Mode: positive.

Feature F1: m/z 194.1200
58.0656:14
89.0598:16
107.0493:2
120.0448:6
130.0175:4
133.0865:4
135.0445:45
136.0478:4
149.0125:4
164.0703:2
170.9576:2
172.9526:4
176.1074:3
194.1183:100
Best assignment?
Fragments: 176.1074 C11H14NO+, 135.0445 C8H7O2+, 120.0448 C7H6NO+, 58.0656 C3H8N+. Ion C11H16NO2+, likely [M+H]+ of C11H15NO2; structure open. RT = 0.8 min.
Chance of each structure for C11H15NO2 [M+H]+: Butyl 4-aminobenzoate, CCCCOC(=O)c1ccc(N)cc1: 0.20; pentyl pyridine-4-carboxylate, CCCCCOC(=O)c1ccncc1: 0.04; something else: 0.76

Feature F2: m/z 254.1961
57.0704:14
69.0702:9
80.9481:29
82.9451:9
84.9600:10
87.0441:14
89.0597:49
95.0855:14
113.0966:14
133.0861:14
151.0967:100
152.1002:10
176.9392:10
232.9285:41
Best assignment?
By mass alone: 151.0967 C6H15O4+, 57.0704 C4H9+. RT = 1.3 min

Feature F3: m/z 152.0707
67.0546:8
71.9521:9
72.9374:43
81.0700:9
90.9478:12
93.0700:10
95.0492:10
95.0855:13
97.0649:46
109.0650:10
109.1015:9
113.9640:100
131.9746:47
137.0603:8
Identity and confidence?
Fragments: 109.0650 C7H9O+, 97.0649 C6H9O+, 95.0492 C6H7O+. Ion formula probably C8H10NO2+. Some main peaks are unassigned, so the spectrum may be mixed. RT = 1.3 min

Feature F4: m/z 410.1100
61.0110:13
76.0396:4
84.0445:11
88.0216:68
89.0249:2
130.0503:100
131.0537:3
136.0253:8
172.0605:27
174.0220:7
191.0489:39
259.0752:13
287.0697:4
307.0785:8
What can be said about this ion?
Tentative formulas, best first: C19H24NO5S2+ (85% of fragment height). By mass alone: 130.0503 C5H8NO3+, 84.0445 C4H6NO+. RT = 1.7 min

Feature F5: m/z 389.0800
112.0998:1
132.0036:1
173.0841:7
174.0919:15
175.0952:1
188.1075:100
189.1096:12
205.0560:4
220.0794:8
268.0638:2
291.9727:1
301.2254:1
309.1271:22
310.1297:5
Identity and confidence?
Tentative formulas, best first: C18H17N2O6S+ (63% of fragment height). RT = 2.0 min

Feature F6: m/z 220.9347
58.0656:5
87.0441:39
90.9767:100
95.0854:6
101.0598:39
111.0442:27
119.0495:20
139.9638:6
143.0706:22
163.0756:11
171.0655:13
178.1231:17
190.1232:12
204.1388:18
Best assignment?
No confident match or formula. RT = 2.2 min

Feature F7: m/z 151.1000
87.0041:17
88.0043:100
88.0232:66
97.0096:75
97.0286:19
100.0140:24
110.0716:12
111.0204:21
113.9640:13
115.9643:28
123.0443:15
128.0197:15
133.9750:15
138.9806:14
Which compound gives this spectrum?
By mass alone: 110.0716 C5H8N3+. RT = 3.8 min

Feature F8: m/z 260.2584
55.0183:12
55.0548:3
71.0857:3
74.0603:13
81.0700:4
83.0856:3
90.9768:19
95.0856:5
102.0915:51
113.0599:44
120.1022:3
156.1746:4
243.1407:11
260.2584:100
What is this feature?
Ion formula probably C15H34NO2+. RT = 4.2 min.
Chance of each structure for C15H30O2 [M+NH4]+: Pentadecanoic acid, CCCCCCCCCCCCCCC(=O)O: 0.30; something else: 0.70

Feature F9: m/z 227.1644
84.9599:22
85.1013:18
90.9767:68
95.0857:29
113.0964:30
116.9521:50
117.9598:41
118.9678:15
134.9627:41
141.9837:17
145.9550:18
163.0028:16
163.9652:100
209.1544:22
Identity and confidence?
Assigned ions: 209.1544 C13H21O2+, 113.0964 C7H13O+, 95.0857 C7H11+, 85.1013 C6H13+. Ion C13H23O3+, likely [M+H]+ of C13H22O3; structure open. Some main peaks are unassigned, so the spectrum may be mixed. RT = 4.6 min

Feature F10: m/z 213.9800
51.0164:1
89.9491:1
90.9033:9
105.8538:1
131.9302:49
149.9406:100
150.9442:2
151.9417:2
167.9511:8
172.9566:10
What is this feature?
Reads as inorganic or metal-containing ion. RT = 5.8 min

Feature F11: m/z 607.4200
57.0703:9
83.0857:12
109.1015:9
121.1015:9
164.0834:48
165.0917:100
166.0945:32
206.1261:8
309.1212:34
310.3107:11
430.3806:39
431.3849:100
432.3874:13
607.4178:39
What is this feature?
Fragment formulas: 165.0917 C10H13O2+, 121.1015 C9H13+, 109.1015 C8H13+, 83.0857 C6H11+. Ion C35H59O8+, likely [M+H]+ of C35H58O8; structure open. Likely class: Prenol lipids. RT = 6.0 min.
Chance of each structure for C35H58O8 [M+H]+: Cc1c(C)c2c(c(C)c1OC1OC(C(=O)O)C(O)C(O)C1O)CCC(C)(CCCC(C)CCCC(C)CCCC(C)C)O2 (in silico): 0.19; something else: 0.81

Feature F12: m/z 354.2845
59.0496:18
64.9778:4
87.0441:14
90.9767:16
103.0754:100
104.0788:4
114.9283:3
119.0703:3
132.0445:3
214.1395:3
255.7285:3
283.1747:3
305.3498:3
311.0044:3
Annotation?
By mass alone: 103.0754 C5H11O2+, 87.0441 C4H7O2+, 59.0496 C3H7O+. RT = 7.1 min

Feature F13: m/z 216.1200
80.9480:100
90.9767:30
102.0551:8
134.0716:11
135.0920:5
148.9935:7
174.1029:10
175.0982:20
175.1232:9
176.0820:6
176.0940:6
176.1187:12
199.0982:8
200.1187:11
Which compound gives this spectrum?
Unknown. RT = 7.7 min

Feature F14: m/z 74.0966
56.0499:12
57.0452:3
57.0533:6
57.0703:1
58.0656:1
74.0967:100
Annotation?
Peaks explained: 58.0656 C3H8N+, 57.0703 C4H9+. Ion formula probably C4H12N+. RT = 7.7 min

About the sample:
Organism or sample type: Mus musculus
MS platform: Q Exactive
Time: 10 weeks
Material: blood plasma
Study: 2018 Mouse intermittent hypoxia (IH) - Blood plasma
